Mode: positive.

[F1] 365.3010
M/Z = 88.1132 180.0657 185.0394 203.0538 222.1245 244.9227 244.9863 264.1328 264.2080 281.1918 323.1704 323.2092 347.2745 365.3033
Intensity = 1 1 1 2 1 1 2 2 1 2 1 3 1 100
Fragments with one fitting formula: 88.1132 C5H14N+. Formula: undetermined. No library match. RT = 4.2 min

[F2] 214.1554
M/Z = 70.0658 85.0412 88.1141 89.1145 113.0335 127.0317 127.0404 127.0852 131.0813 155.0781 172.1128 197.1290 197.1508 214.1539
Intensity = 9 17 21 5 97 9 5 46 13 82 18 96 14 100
Tentative composition C10H20N3O2+. The call may need more than this one scan. RT = 5.1 min.
Annotated peaks: 214.1539 C10H20N3O2+ (precursor); 197.1290 C10H17N2O2+; 131.0813 C5H11N2O2+; 113.0335 C4H5N2O2+; 70.0658 C4H8N+

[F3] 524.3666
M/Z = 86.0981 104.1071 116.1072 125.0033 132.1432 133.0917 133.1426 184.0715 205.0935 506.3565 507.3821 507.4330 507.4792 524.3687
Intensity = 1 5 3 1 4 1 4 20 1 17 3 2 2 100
Neutral losses: H2O to 506.3565. Fragments with one fitting formula: 104.1071 C5H14NO+. Possible markers: 104.1071 (choline). Formula: undetermined. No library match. RT = 5.1 min

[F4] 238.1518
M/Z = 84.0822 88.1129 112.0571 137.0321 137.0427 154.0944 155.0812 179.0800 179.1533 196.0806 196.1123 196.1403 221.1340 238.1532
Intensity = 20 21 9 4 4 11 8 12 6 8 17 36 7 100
Neutral losses: C3H9N to 179.0800. Fragments with one fitting formula: 88.1129 C5H14N+. Formula: undetermined. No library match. RT = 4.4 min

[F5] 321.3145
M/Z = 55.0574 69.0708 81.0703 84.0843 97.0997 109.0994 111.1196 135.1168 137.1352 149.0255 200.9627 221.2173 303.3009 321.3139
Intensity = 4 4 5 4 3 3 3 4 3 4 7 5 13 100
Tentative composition C22H41O+. Another ion of the same compound would help confirm this. RT = 4.4 min

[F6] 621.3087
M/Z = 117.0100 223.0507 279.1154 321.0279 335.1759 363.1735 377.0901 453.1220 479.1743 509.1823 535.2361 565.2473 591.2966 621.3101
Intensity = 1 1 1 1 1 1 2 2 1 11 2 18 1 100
Tentative composition C33H51O7P2+. RT = 4.9 min.
Chance of each structure for C33H50O7P2 [M+H]+: 0.39 CC(C)(C)c1ccc(OP2OCC3(CO2)COP(=O)(Oc2ccc(C(C)(C)C)cc2C(C)(C)C)OC3)c(C(C)(C)C)c1; 0.61 something else
Annotated peaks: 621.3101 C33H51O7P2+ (precursor); 591.2966 C32H49O6P2+; 565.2473 C29H43O7P2+; 535.2361 C28H41O6P2+; 509.1823 C25H35O7P2+; 479.1743 C24H33O6P2+; 453.1220 C21H27O7P2+; 377.0901 C15H23O7P2+; 363.1735 C20H28O4P+; 321.0279 C11H15O7P2+

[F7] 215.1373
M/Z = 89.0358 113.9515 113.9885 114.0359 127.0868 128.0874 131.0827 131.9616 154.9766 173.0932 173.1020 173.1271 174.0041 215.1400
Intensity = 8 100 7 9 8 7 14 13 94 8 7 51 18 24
Neutral losses: C2H2O to 173.1271. Fragments with one fitting formula: 173.1020 C6H13N4O2+. Formula: undetermined. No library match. RT = 5.1 min

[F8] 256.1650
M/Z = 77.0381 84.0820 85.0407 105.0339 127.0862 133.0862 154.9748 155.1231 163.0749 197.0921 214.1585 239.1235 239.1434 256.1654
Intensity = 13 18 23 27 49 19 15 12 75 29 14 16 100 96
Neutral losses: C3H9N to 197.0921. Fragments with one fitting formula: 85.0407 C3H5N2O+, 84.0820 C5H10N+, 77.0381 C6H5+. Possible markers: 84.0820 (lysine or pipecolate immonium). Formula: undetermined. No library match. RT = 5.1 min

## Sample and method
Sample origin: Rattus norvegicus
Study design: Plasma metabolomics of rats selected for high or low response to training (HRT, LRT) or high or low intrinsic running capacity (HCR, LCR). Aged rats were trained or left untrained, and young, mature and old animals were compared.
Strain: high capacity runner (HCR)
Material: plasma
Sex: Male
Time: 4 week of age
Treatment: untrained control
Method: RP LC-QTOF
Title: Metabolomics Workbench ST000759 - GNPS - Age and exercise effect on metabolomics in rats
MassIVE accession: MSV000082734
